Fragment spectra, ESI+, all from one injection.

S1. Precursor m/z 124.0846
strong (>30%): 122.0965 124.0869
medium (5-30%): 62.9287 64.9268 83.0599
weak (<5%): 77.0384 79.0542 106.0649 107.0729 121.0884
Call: Fragments with one fitting formula: 83.0599 C4H7N2+. Retention time: 25.1 min.

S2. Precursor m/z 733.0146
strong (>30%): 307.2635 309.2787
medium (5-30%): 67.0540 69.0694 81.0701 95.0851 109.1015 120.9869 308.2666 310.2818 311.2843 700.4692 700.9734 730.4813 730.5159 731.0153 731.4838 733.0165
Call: Fragments with one fitting formula: 109.1015 C8H13+, 95.0851 C7H11+, 81.0701 C6H9+, 69.0694 C5H9+, 67.0540 C5H7+. Retention time: 25.1 min.

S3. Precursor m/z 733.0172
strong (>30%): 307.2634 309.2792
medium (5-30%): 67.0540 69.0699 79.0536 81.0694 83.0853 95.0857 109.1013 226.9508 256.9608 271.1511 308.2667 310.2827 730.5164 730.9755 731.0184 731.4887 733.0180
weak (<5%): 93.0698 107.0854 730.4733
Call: Fragments with one fitting formula: 109.1013 C8H13+, 95.0857 C7H11+, 83.0853 C6H11+, 81.0694 C6H9+, 69.0699 C5H9+, 67.0540 C5H7+. Retention time: 25.1 min.

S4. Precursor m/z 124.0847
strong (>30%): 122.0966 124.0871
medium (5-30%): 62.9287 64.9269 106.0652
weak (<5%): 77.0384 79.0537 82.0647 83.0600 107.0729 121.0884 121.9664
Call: Fragments with one fitting formula: 83.0600 C4H7N2+, 79.0537 C6H7+. Retention time: 25.1 min.

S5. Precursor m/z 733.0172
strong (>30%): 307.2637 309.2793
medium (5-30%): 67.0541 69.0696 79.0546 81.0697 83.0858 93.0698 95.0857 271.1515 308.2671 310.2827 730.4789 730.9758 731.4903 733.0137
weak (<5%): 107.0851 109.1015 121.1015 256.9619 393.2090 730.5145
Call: Fragments with one fitting formula: 95.0857 C7H11+, 93.0698 C7H9+, 83.0858 C6H11+, 81.0697 C6H9+, 79.0546 C6H7+, 69.0696 C5H9+, 67.0541 C5H7+. Retention time: 25.2 min.

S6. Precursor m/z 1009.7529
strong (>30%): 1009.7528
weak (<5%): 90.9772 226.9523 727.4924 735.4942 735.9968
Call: Tentative composition C56H106NaO13+. This scan alone may not settle the call. Retention time: 25.2 min.

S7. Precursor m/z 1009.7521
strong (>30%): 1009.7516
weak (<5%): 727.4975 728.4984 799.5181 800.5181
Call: Likely formula C56H106O13 ([M+Na]+, ion C56H106NaO13+). This scan alone may not settle the call. Retention time: 25.2 min.
Annotated peaks: 1009.7516 C56H106NaO13+ (precursor) | 799.5181 C41H76NaO13+
Chance of each structure for C56H106O13 [M+Na]+: CCCCCCCCC=CCCCCCCCC(=O)OCCOCCOCCOCCOCCOCCOCCOCCOCCOCCOC(=O)CCCCCCCC=CCCCCCCCC (in silico) (13%) | not listed (87%)

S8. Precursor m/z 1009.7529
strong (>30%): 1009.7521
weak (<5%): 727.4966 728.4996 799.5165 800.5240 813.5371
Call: Likely formula C56H106O13 ([M+Na]+, ion C56H106NaO13+). This scan alone may not settle the call. Retention time: 25.2 min.
Annotated peaks: 1009.7521 C56H106NaO13+ (precursor) | 813.5371 C42H78NaO13+ (loss of C14H28) | 799.5165 C41H76NaO13+ | 727.4966 C38H72NaO11+
Chance of each structure for C56H106O13 [M+Na]+: CCCCCCCCC=CCCCCCCCC(=O)OCCOCCOCCOCCOCCOCCOCCOCCOCCOCCOC(=O)CCCCCCCC=CCCCCCCCC (in silico) (13%) | not listed (87%)

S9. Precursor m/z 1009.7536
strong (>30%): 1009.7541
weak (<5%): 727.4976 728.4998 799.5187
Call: Likely formula C56H106O13 ([M+Na]+, ion C56H106NaO13+). This scan alone may not settle the call. Retention time: 25.3 min.
Annotated peaks: 1009.7541 C56H106NaO13+ (precursor) | 799.5187 C41H76NaO13+
Chance of each structure for C56H106O13 [M+Na]+: CCCCCCCCC=CCCCCCCCC(=O)OCCOCCOCCOCCOCCOCCOCCOCCOCCOCCOC(=O)CCCCCCCC=CCCCCCCCC (in silico) (13%) | not listed (87%)

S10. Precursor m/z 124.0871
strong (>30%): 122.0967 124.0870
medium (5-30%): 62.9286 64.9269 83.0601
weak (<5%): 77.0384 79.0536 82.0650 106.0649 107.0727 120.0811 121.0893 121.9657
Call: Tentative composition C6H10N3+. Retention time: 25.4 min.

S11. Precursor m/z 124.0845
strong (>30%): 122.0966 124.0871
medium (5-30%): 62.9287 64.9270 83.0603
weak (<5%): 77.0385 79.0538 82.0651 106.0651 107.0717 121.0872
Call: Fragments with one fitting formula: 79.0538 C6H7+. Retention time: 25.4 min.

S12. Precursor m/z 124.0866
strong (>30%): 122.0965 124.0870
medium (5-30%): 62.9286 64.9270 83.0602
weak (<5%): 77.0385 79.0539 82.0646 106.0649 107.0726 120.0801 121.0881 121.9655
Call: Tentative composition C6H10N3+. This spectrum alone may not be enough to confirm it. Retention time: 25.5 min.

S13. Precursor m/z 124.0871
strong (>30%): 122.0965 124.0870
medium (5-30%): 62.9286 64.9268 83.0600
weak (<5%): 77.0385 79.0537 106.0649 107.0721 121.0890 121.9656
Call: Tentative composition C6H10N3+. Retention time: 25.5 min.

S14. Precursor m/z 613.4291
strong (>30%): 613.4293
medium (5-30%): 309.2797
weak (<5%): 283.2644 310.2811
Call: Likely formula C32H62O9 ([M+Na]+, ion C32H62NaO9+). Retention time: 25.5 min.
Annotated peaks: 613.4293 C32H62NaO9+ (precursor) | 309.2797 C20H37O2+ | 283.2644 C18H35O2+
Chance of each structure for C32H62O9 [M+Na]+: CCCCCCCCC=CCCCCCCCC(=O)OCCOCCOCCOCCOCCOCCOCCO (in silico) (20%) | not listed (80%)

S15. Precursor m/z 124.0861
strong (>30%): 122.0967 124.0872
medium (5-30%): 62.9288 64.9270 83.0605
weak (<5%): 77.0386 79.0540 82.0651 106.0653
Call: Fragments with one fitting formula: 83.0605 C4H7N2+, 77.0386 C6H5+. Retention time: 25.5 min.

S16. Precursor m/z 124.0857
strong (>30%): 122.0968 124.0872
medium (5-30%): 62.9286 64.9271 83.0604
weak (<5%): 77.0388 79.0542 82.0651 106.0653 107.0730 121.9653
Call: Fragments with one fitting formula: 83.0604 C4H7N2+, 79.0542 C6H7+. Retention time: 25.6 min.

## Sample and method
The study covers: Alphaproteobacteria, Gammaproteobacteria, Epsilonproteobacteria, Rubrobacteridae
Mass spectrometer: maXis
Method: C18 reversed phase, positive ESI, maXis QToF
Material: bacterial cells
Extract: acetone extract of biomass
Study: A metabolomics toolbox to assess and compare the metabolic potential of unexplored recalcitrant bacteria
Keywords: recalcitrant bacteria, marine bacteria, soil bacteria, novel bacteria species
